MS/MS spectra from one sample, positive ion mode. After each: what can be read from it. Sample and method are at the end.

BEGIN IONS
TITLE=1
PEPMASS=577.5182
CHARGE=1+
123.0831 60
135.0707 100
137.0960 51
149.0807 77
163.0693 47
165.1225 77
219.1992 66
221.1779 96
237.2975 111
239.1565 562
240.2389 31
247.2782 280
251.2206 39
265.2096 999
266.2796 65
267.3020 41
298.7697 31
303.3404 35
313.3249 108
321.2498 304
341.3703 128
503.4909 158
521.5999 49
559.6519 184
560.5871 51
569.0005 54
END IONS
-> Ion formula probably C37H69O4+. This scan alone may not settle the call. Some main peaks are unassigned, so the spectrum may be mixed. Retention 5087 s.

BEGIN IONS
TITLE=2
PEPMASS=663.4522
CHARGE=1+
95.0857 32
439.2030 199 C26H32O4P+
495.2648 999 C30H40O4P+
551.3279 497 C34H48O4P+
607.3899 99 C38H56O4P+ (C4H8 lost)
END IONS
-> [M+H]+ of C42H63O4P; probably Tris(2,4-di-tert-butylphenyl)phosphate, CC(C)(C)c1ccc(OP(=O)(Oc2ccc(C(C)(C)C)cc2C(C)(C)C)Oc2ccc(C(C)(C)C)cc2C(C)(C)C)c(C(C)(C)C)c1 or a near isomer. Estimated probability 0.74. Retention 5091 s.
Chance of each structure for C42H63O4P [M+H]+: Tris(2,4-di-tert-butylphenyl)phosphate, CC(C)(C)c1ccc(OP(=O)(Oc2ccc(C(C)(C)C)cc2C(C)(C)C)Oc2ccc(C(C)(C)C)cc2C(C)(C)C)c(C(C)(C)C)c1 0.43 | tris(3,5-ditert-butylphenyl) phosphate, CC(C)(C)c1cc(OP(=O)(Oc2cc(C(C)(C)C)cc(C(C)(C)C)c2)Oc2cc(C(C)(C)C)cc(C(C)(C)C)c2)cc(C(C)(C)C)c1 0.04 | not listed 0.53

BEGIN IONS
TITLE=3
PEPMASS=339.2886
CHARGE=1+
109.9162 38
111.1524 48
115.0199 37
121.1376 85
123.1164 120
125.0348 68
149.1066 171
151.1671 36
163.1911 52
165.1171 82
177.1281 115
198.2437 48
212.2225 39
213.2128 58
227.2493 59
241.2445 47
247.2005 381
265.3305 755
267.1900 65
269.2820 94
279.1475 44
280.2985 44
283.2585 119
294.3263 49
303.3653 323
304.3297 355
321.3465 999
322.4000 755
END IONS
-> Ion formula probably C21H39O3+. Some main peaks are unassigned, so the spectrum may be mixed. Retention 5094 s.

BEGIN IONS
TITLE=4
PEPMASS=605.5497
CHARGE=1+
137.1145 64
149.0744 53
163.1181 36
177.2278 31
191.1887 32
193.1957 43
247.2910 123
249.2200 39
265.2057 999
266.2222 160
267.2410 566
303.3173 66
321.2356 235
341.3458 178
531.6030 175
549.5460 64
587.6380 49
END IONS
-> Ion formula C39H73O4+; adduct and structure open. This scan alone may not settle the call. Some main peaks are unassigned, so the spectrum may be mixed. Retention 5099 s.

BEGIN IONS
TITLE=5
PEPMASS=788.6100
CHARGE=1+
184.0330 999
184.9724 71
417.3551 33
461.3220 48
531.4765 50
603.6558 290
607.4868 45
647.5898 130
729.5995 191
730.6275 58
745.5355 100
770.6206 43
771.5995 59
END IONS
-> Ion formula probably C44H87NO8P+. This scan alone may not settle the call. Retention 5104 s.

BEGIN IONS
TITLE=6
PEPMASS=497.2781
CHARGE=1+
226.1123 31
441.2161 999 C24H35NaO4P+ (C4H8 lost)
442.1789 115
478.5494 49
479.4539 105
480.3267 169
END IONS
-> [M+Na]+ of C28H43O4P; best candidate, uncertain: bis(2,4-ditert-butylphenyl) hydrogen phosphate, CC(C)(C)c1ccc(OP(=O)(O)Oc2ccc(C(C)(C)C)cc2C(C)(C)C)c(C(C)(C)C)c1. Another ion of the same compound would help confirm this. Estimated probability 0.54. Retention 5115 s.

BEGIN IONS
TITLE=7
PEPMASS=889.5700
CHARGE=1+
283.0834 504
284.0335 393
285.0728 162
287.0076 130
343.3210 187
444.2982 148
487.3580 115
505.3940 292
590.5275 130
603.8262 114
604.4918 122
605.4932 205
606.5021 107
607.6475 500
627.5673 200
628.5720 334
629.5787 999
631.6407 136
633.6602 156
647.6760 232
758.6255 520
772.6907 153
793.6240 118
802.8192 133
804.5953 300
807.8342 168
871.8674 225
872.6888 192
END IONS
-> Ion formula probably C47H84O13P+. The selected precursor is its M+2 isotope peak. Retention 5116 s.

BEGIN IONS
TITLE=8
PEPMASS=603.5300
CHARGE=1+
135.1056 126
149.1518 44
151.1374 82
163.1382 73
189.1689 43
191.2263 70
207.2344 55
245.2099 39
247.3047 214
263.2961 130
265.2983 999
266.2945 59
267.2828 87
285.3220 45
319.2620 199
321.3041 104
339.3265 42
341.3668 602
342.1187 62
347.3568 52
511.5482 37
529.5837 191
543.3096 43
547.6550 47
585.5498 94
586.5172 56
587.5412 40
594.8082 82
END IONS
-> Ion formula C39H71O4+; adduct and structure open. This scan alone may not settle the call. Some main peaks are unassigned, so the spectrum may be mixed. Retention 5119 s.

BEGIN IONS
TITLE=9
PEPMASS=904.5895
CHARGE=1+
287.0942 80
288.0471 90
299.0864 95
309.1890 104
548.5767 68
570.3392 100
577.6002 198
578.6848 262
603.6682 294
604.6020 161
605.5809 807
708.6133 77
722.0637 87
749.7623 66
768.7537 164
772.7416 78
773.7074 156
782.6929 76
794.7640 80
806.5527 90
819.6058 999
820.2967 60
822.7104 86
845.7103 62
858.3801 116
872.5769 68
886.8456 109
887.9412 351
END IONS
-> Ion formula probably C47H87NO13P+. This scan alone may not settle the call. Retention 5143 s.

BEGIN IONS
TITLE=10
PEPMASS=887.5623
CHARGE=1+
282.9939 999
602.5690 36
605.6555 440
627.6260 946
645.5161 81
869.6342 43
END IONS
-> Ion formula probably C47H84O13P+. This scan alone may not settle the call. Some main peaks are unassigned, so the spectrum may be mixed. Retention 5144 s.

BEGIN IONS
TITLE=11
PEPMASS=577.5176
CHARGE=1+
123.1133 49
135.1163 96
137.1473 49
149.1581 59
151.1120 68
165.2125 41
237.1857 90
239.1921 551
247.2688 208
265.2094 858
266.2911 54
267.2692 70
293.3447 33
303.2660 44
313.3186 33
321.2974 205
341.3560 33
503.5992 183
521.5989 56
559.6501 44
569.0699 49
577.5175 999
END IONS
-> Ion formula probably C37H69O4+. This scan alone may not settle the call. Some main peaks are unassigned, so the spectrum may be mixed. Retention 5152 s.

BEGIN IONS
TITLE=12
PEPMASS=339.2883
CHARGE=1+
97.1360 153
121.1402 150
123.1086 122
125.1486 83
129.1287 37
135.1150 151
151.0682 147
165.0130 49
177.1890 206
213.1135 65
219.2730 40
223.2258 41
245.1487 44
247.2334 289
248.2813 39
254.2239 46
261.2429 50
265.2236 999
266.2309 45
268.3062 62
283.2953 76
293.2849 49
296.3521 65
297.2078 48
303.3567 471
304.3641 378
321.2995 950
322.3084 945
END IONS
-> Ion formula C21H39O3+; adduct and structure open. This scan alone may not settle the call. Some main peaks are unassigned, so the spectrum may be mixed. Retention 5158 s.

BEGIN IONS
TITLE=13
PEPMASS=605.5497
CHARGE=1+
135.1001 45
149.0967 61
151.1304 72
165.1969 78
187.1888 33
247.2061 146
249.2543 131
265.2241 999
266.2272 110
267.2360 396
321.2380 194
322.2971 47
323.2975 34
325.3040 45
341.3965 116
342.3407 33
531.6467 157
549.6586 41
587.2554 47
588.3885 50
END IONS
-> Ion formula C39H73O4+; adduct and structure open. This scan alone may not settle the call. Some main peaks are unassigned, so the spectrum may be mixed. Retention 5164 s.

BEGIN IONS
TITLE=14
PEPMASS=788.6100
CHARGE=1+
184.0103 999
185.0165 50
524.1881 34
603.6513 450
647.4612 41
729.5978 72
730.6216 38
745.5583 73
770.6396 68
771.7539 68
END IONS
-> Ion formula probably C44H87NO8P+. This scan alone may not settle the call. Retention 5169 s.

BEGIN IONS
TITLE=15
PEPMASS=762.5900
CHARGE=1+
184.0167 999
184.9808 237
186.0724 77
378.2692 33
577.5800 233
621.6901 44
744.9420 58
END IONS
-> Ion formula probably C44H81N3O5P+. Another ion of the same compound would help confirm this. Retention 5170 s.

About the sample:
Organism or sample type: Homo sapiens
Instrument: LTQ Orbitrap Velos
Preparation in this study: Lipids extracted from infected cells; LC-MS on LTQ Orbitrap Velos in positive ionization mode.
Time: 48 h post-infection
Dose: MOI 5
Method: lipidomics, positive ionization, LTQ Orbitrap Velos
Material: cells
Strain: 2B4
Treatment: icSARS-CoV delta ORF6 mutant infection
Data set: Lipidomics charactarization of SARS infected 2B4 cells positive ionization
